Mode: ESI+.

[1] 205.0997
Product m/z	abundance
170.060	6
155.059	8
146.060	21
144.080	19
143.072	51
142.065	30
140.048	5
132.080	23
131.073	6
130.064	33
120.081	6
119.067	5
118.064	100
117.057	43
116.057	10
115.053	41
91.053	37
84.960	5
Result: Tentatively Tryptophan, NC(Cc1c[nH]c2ccccc12)C(=O)O (C11H12N2O2, [M+H]+). Retention time: 56 s.
Fragment ions: 170.060 = C11H8NO+ (loss of H2O + NH3); 155.059 = C10H7N2+ (loss of CH6O2); 146.060 = C9H8NO+ (loss of C2H5NO); 144.080 = C10H10N+ (loss of CH3NO2); 142.065 = C10H8N+ (loss of CH5NO2); 140.048 = C10H6N+ (loss of CH7NO2); 132.080 = C9H10N+ (loss of C2H3NO2); 130.064 = C9H8N+ (loss of C2H5NO2); 120.081 = C8H10N+ (loss of C3H3NO2); 118.064 = C8H8N+ (loss of C3H5NO2); 115.053 = C9H7+ (loss of C2H6N2O2); 91.053 = C7H7+ (loss of C4H6N2O2)
Chance of each structure for C11H12N2O2 [M+H]+: Tryptophan, NC(Cc1c[nH]c2ccccc12)C(=O)O, p=51%; other, p=49%

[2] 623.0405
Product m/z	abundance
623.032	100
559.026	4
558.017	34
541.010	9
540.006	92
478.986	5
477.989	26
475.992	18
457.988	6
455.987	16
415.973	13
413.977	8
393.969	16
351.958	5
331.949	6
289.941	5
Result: Reads as inorganic or metal-containing ion. This scan alone may not settle the call. Retention time: 68 s.

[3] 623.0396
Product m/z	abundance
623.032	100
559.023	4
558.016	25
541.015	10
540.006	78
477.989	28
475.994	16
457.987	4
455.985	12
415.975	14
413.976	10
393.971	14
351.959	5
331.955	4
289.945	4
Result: Reads as inorganic or metal-containing ion. This scan alone may not settle the call. Retention time: 101 s.

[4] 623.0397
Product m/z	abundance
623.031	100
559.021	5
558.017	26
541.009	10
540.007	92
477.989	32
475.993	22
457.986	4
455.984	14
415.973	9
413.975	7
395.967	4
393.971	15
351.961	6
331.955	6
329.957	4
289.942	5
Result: Reads as inorganic or metal-containing ion. This scan alone may not settle the call. Retention time: 134 s.

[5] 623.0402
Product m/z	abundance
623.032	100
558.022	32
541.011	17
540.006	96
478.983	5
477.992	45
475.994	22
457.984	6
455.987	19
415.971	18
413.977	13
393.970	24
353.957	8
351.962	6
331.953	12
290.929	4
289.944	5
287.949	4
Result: Reads as inorganic or metal-containing ion. This scan alone may not settle the call. Retention time: 165 s.

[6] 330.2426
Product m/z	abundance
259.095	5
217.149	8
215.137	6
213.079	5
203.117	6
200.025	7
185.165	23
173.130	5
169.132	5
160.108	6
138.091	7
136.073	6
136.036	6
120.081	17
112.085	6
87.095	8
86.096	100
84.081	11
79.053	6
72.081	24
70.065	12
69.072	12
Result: Best ion formula, uncertain: C16H32N3O4+. This scan alone may not settle the call. Retention time: 168 s.
Fragment ions: 215.137 = C10H19N2O3+ (loss of C6H13NO); 185.165 = C10H21N2O+ (loss of C6H11NO3); 173.130 = C13H17+ (loss of C3H15N3O4); 169.132 = C9H17N2O+ (loss of C7H15NO3); 160.108 = C6H14N3O2+ (loss of C10H18O2); 138.091 = C8H12NO+ (loss of C8H20N2O3); 120.081 = C8H10N+; 112.085 = C5H10N3+; 86.096 = C5H12N+; 84.081 = C5H10N+; 79.053 = C6H7+; 72.081 = C4H10N+; 70.065 = C4H8N+
Chance of each structure for C16H31N3O4 [M+H]+: Leu-Val-Val, CC(C)CC(N)C(=O)NC(C(=O)NC(C(=O)O)C(C)C)C(C)C, p=7%; Ile-Val-Val, CCC(C)C(N)C(=O)NC(C(=O)NC(C(=O)O)C(C)C)C(C)C, p=3%; Val-Ile-Val, CCC(C)C(NC(=O)C(N)C(C)C)C(=O)NC(C(=O)O)C(C)C, p=3%; other, p=87%

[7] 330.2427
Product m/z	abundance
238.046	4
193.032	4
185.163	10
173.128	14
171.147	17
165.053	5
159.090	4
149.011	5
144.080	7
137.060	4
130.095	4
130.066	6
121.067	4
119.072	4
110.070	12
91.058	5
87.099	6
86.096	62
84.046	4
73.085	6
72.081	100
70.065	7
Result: Likely formula C16H31N3O4 ([M+H]+, ion C16H32N3O4+). This scan alone may not settle the call. Retention time: 175 s.
Fragment ions: 185.163 = C10H21N2O+ (loss of C6H11NO3); 173.128 = C8H17N2O2+ (loss of C8H15NO2); 171.147 = C9H19N2O+ (loss of C7H13NO3); 165.053 = C9H9O3+ (loss of C7H23N3O); 159.090 = C10H11N2+ (loss of C6H21NO4); 144.080 = C10H10N+ (loss of C6H22N2O4); 130.066 = C9H8N+; 110.070 = C5H8N3+; 86.096 = C5H12N+; 84.046 = C4H6NO+; 72.081 = C4H10N+; 70.065 = C4H8N+

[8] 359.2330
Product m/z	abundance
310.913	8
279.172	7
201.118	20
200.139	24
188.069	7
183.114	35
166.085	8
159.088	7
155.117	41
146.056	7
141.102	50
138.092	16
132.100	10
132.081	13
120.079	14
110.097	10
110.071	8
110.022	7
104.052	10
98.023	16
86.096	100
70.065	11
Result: [M+H]+ of C16H30N4O5; a weak lead is Asn-Ile-Leu, CCC(C)C(NC(=O)C(N)CC(N)=O)C(=O)NC(CC(C)C)C(=O)O or something close to it. Class: Polypeptides. This scan alone may not settle the call. Retention time: 177 s.
Fragment ions: 279.172 = C15H23N2O3+ (loss of CH8N2O2); 200.139 = C9H18N3O2+ (loss of C7H13NO3); 188.069 = C11H10NO2+ (loss of C5H21N3O3); 183.114 = C9H15N2O2+ (loss of C7H16N2O3); 166.085 = C9H12NO2+ (loss of C7H19N3O3); 155.117 = C8H15N2O+; 146.056 = C4H8N3O3+; 141.102 = C7H13N2O+; 138.092 = C8H12NO+; 132.081 = C9H10N+; 120.079 = C8H10N+; 110.097 = C7H12N+; 110.071 = C5H8N3+; 98.023 = C4H4NO2+; 86.096 = C5H12N+; 70.065 = C4H8N+

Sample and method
Sample origin: Homo sapiens
Acquired on: maXis
Preparation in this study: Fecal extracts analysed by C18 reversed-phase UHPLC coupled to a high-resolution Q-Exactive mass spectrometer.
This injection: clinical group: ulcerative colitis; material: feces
Study: IBD Severity Part 2 Human Samples
Accession: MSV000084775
